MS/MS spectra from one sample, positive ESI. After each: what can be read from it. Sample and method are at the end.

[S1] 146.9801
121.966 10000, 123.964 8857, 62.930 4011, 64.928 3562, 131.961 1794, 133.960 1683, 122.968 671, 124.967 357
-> Likely inorganic or metal-containing ion. Confidence 0.80. Eluted at 604 s.

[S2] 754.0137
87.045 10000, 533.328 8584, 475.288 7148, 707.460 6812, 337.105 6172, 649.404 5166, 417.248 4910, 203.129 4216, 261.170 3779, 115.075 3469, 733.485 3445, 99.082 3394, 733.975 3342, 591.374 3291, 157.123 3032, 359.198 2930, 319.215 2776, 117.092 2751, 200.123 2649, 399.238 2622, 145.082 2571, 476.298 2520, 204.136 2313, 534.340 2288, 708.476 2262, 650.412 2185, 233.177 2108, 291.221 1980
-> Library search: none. No confident formula. By mass alone: 157.123 C9H17O2+, 117.092 C6H13O2+. Eluted at 618 s.

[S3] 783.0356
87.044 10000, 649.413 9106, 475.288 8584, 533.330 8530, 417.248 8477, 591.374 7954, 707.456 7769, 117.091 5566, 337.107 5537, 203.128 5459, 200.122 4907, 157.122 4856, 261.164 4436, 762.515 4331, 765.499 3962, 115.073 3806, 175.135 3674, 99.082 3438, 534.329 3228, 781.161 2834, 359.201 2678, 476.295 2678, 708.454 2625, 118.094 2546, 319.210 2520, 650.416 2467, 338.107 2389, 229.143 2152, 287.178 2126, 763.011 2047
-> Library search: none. No confident formula. By mass alone: 117.091 C6H13O2+, 87.044 C4H7O2+. Eluted at 627 s.

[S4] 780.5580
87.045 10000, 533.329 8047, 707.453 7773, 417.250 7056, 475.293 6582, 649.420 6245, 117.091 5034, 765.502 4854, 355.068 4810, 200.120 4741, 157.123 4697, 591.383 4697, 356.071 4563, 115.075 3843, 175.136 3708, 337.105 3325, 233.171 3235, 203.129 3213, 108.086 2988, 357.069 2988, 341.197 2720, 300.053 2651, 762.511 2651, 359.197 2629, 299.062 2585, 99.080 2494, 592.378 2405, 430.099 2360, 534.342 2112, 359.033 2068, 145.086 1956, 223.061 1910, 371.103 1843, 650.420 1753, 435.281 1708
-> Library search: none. No confident formula. By mass alone: 157.123 C9H17O2+, 145.086 C7H13O3+, 117.091 C6H13O2+, 87.045 C4H7O2+. Eluted at 629 s.

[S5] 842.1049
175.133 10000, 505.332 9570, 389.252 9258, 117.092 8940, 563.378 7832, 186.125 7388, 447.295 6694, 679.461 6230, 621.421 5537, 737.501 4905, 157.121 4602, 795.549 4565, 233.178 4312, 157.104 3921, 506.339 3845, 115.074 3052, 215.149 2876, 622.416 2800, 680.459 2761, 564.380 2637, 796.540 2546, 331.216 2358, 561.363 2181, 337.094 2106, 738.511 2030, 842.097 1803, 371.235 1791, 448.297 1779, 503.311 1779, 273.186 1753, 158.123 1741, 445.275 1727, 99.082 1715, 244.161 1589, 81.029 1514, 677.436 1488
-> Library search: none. No confident formula. By mass alone: 117.092 C6H13O2+. Eluted at 632 s.

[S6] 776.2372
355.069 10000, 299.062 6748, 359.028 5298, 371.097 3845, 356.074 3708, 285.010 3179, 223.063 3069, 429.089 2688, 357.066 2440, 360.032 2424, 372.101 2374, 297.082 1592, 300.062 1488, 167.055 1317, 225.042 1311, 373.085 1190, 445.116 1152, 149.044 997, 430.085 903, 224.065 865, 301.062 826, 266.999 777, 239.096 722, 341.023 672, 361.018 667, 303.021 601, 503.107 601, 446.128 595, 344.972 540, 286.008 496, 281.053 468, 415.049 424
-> Likely siloxane background ion. Confidence 0.95. Eluted at 633 s.

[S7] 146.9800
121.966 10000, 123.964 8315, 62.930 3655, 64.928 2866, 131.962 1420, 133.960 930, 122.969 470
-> Likely inorganic or metal-containing ion. Confidence 0.80. Eluted at 635 s.

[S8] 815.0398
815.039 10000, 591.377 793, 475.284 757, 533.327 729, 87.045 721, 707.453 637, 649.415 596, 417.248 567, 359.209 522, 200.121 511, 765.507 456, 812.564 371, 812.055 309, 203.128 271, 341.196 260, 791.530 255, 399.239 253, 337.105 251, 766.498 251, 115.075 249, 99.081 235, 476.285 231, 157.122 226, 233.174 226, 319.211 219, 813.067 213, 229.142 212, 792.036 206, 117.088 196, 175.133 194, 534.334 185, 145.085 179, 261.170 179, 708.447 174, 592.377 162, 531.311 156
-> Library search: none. No confident formula. By mass alone: 99.081 C6H11O+, 87.045 C4H7O2+. Eluted at 637 s.

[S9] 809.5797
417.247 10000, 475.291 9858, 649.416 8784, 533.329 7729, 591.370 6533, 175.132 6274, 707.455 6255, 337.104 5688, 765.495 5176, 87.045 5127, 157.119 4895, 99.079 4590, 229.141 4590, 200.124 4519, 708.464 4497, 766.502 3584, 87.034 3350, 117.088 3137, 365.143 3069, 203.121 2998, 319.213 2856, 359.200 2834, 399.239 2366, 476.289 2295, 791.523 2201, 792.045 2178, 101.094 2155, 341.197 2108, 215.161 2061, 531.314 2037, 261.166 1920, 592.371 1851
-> Tentative composition C45H82N2O8P+. Eluted at 638 s.

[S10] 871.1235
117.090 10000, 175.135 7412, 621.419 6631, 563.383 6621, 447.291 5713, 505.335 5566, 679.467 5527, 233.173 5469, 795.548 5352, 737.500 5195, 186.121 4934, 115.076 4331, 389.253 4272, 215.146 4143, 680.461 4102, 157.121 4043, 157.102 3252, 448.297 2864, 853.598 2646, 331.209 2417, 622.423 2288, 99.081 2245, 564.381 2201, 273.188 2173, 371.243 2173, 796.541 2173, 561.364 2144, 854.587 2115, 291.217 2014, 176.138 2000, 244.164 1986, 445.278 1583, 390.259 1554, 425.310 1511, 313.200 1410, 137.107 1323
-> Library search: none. No confident formula. By mass alone: 137.107 C8H13N2+, 115.076 C6H11O2+. Eluted at 644 s.

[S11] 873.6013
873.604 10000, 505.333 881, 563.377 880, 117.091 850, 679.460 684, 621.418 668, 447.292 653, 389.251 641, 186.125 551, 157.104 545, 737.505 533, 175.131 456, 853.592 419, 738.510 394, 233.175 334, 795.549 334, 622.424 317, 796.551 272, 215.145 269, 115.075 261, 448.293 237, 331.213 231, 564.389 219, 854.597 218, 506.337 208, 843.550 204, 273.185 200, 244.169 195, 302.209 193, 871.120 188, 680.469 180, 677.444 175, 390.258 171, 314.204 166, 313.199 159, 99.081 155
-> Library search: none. No confident formula. Losses from the precursor: HF to 853.592. By mass alone: 117.091 C6H13O2+, 99.081 C6H11O+. Eluted at 647 s.

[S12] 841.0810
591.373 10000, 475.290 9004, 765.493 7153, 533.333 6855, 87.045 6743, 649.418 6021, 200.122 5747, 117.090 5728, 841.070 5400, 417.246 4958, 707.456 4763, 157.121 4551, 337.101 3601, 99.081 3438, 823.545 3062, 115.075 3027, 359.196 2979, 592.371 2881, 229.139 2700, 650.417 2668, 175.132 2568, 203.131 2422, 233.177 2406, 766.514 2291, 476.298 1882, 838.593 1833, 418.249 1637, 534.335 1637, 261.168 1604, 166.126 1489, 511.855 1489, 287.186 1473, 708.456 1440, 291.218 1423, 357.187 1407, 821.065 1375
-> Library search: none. No confident formula. By mass alone: 99.081 C6H11O+, 87.045 C4H7O2+. Eluted at 647 s.

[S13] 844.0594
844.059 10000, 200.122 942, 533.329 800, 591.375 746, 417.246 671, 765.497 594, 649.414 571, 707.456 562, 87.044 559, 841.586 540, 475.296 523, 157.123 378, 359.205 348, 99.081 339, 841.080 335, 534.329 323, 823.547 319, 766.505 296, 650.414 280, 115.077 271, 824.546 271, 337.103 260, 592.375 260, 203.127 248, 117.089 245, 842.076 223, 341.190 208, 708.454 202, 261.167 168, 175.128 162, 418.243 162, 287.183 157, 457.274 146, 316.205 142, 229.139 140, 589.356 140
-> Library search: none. No confident formula. By mass alone: 157.123 C9H17O2+, 99.081 C6H11O+, 87.044 C4H7O2+. Eluted at 647 s.

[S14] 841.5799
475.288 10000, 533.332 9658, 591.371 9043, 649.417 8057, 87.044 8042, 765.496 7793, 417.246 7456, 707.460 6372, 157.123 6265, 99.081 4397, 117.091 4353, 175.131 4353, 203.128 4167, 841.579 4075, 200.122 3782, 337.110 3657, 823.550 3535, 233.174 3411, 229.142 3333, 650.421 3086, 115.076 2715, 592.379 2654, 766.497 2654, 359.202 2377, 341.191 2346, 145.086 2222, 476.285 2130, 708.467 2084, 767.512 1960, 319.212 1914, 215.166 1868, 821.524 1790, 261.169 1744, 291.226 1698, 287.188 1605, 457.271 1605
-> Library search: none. No confident formula. By mass alone: 117.091 C6H13O2+, 115.076 C6H11O2+, 99.081 C6H11O+, 87.044 C4H7O2+. Eluted at 648 s.

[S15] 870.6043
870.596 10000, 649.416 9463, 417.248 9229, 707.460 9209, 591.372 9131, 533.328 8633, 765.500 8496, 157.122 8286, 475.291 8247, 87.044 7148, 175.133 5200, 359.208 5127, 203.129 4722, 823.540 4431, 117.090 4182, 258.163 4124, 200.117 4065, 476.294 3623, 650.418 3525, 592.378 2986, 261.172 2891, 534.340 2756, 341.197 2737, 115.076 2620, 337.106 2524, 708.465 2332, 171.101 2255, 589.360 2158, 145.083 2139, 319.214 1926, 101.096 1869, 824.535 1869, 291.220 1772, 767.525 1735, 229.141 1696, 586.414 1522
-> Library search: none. No confident formula. By mass alone: 115.076 C6H11O2+, 87.044 C4H7O2+. Eluted at 657 s.

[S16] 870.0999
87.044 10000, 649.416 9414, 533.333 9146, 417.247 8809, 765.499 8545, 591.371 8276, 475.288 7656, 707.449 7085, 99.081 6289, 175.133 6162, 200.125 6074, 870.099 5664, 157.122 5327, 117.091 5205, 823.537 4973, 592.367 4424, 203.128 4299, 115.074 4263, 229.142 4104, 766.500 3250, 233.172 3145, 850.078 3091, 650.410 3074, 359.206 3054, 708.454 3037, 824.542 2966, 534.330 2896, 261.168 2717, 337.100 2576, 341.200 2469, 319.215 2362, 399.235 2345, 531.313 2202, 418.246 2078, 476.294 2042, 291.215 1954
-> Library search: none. No confident formula. By mass alone: 99.081 C6H11O+, 87.044 C4H7O2+. Eluted at 659 s.

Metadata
Mass spectrometer: maXis
Method: solvent blank
Run type: blank
Dataset: GFOP - Food - Plate2 fruit vegetable
MassIVE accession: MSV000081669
